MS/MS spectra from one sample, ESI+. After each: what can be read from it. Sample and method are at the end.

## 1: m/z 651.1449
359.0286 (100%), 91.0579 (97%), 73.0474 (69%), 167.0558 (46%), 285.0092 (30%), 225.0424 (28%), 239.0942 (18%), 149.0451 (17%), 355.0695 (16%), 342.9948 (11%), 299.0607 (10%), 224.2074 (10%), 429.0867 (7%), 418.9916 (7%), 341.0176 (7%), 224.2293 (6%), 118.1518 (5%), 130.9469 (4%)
Likely siloxane background ion. (p = 0.95). RT = 955 s

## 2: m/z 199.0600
74.0970 (100%), 100.0761 (29%), 81.0704 (27%) "C6H9+", 99.0445 (21%) "C5H7O2+", 79.0549 (18%) "C6H7+", 153.0543 (14%) "C8H9O3+ loss of CH2O2", 107.0493 (12%) "C7H7O+ loss of C2H4O4", 125.0595 (12%) "C7H9O2+ loss of C2H2O3", 69.0704 (12%) "C5H9+", 181.0495 (11%) "C9H9O4+ loss of H2O", 109.0648 (11%) "C7H9O+ loss of C2H2O4", 85.0653 (8%) "C5H9O+", 55.0548 (7%) "C4H7+", 71.0498 (7%) "C4H7O+", 83.0861 (7%) "C6H11+", 135.0441 (5%) "C8H7O2+ loss of CH2O2 + H2O", 97.0654 (5%) "C6H9O+", 137.0598 (5%) "C8H9O2+ loss of CH2O3"
The ion is C9H11O5+. (p = 0.99). RT = 953 s

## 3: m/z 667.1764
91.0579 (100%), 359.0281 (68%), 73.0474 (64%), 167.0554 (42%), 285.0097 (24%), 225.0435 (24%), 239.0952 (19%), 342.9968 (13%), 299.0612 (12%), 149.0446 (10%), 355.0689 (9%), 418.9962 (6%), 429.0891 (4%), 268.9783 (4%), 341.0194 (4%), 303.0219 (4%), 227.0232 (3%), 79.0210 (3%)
Likely siloxane background ion. (p = 0.95). RT = 928 s

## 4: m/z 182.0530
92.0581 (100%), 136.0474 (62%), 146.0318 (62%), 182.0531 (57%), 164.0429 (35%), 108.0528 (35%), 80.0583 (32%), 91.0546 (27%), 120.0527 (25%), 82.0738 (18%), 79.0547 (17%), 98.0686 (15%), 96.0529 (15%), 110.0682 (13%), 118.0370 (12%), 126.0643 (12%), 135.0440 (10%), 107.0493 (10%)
The ion is C9H9O4+. The selected precursor is its M+1 isotope peak. RT = 894 s

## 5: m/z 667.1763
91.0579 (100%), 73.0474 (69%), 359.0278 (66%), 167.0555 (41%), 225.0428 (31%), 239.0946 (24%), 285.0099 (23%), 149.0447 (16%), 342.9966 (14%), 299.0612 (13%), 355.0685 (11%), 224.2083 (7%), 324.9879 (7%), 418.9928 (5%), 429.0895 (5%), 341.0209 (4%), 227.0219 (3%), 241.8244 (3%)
Likely siloxane background ion. (p = 0.95). RT = 896 s

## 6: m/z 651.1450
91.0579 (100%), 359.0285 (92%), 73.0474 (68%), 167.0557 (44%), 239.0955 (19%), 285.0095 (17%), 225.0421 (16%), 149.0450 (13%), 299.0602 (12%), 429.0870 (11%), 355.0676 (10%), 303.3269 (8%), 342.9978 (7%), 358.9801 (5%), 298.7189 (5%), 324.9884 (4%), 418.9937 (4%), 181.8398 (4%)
Likely siloxane background ion. (p = 0.95). RT = 911 s

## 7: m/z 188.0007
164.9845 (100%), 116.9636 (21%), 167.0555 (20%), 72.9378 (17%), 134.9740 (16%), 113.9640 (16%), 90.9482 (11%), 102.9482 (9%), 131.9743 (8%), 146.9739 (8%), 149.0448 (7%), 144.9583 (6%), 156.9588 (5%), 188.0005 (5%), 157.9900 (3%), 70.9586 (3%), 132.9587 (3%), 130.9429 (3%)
Likely inorganic or metal-containing ion. (p = 0.80). RT = 890 s

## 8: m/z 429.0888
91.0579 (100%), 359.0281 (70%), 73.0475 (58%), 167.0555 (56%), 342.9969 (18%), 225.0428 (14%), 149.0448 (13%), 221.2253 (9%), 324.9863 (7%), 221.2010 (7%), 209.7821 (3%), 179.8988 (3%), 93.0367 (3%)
Likely siloxane background ion. (p = 0.95). RT = 921 s

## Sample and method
Acquired on: Q Exactive
Run details: method: LC-MS/MS positive mode, Q Exactive; run type: blank
Data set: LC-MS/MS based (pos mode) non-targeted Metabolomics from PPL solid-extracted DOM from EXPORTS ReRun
